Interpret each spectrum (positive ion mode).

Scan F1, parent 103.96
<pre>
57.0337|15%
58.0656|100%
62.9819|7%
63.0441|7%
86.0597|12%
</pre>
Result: No confident formula. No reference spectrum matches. Retention 10.4 min.

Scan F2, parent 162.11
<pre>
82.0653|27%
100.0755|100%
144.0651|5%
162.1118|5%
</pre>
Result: No confident formula. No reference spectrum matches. Retention 10.4 min.

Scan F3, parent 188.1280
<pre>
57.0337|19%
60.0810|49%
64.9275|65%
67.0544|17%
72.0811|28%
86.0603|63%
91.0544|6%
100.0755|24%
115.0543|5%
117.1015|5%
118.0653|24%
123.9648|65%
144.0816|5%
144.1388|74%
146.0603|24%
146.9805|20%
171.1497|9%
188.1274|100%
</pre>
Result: Small ions: 144.1388 C8H18NO+, 100.0755 C5H10NO+, 86.0603 C4H8NO+, 72.0811 C4H10N+, 67.0544 C5H7+, 60.0810 C3H10N+, 57.0337 C3H5O+. No confident formula. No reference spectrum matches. Retention 10.4 min.

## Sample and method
Species: Homo sapiens
Mass spectrometer: Q Exactive
Study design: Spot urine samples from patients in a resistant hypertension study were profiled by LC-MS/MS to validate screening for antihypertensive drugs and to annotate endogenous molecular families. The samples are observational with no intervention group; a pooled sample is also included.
This injection: material: urine; clinical group: resistant hypertension patients; extract: chloroform/methanol/water (1:3:1); smoking: NonSmoker; method: pHILIC, Q Exactive, positive mode MS/MS
Data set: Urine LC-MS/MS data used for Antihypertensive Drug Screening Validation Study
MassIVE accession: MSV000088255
